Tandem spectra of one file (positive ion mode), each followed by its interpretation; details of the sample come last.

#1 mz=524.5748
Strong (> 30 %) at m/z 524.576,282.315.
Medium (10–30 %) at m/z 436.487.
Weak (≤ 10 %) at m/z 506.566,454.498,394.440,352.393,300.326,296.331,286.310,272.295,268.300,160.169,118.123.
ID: C35H74NO+; most likely C35H74NO as [M]+. No structure assigned. Class: Organonitrogen compounds. Eluted at 4325 s.
Annotated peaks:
524.576 = precursor
436.487 = C30H62N+ (loss of C5H12O)
296.331 = C20H42N+
282.315 = C19H40N+
268.300 = C18H38N+

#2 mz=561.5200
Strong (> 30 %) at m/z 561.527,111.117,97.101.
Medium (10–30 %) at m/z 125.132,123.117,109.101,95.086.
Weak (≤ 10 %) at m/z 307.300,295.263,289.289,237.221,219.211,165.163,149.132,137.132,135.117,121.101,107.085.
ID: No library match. Ranked ion formulas (unconfirmed): C32H69N2O5+ 0.32; C37H69O3+ 0.31. By mass alone: 149.132 C11H17+, 137.132 C10H17+, 135.117 C10H15+, 125.132 C9H17+, 123.117 C9H15+, 121.101 C9H13+, 111.117 C8H15+, 109.101 C8H13+, 97.101 C7H13+, 95.086 C7H11+. Eluted at 4318 s.

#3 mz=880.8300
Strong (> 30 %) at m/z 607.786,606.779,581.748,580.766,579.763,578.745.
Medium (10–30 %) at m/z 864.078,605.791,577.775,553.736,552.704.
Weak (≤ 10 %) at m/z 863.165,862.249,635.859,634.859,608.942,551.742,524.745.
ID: Best ion formula, uncertain: C55H110NO6+. Eluted at 4321 s.

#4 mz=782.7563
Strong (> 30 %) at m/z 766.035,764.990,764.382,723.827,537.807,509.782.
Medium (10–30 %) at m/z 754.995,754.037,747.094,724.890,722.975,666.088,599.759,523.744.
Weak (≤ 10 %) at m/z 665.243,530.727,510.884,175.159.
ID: Best ion formula, uncertain: C49H100NO5+. A better scan would help confirm this. Eluted at 4315 s.

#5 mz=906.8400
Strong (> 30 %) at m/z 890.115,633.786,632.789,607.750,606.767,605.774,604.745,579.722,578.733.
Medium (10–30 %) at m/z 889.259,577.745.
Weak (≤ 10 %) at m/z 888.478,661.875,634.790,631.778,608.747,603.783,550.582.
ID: Best ion formula, uncertain: C57H112NO6+. A better scan would help confirm this. Eluted at 4322 s.

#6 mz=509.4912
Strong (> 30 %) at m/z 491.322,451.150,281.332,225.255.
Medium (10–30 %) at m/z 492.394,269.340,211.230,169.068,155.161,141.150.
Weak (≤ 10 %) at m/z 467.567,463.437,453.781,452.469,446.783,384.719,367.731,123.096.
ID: Best ion formula, uncertain: C33H65O3+. A better scan would help confirm this. Eluted at 4316 s.

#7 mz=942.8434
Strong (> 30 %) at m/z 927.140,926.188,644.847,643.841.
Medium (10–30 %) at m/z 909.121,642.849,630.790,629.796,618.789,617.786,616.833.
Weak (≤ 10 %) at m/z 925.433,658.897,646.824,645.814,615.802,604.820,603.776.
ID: Best ion formula, uncertain: C60H112NO6+. Much of the strong signal is not assigned to this ion. Eluted at 4319 s.

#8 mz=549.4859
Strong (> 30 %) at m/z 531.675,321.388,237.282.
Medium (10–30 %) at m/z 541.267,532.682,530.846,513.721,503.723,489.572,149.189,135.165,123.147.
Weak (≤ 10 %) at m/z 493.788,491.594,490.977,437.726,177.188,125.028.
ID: Ion formula C35H65O4+; adduct and structure open. A better scan would help confirm this. Eluted at 4313 s.

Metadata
Source: Homo sapiens
Acquired on: LTQ Orbitrap Velos
Preparation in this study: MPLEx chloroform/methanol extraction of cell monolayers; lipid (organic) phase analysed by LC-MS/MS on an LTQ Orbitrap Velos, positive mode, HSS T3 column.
Treatment: mock infection
Method: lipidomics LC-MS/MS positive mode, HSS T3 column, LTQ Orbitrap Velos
Time: 48 h
Material: primary human airway epithelial cells
Title: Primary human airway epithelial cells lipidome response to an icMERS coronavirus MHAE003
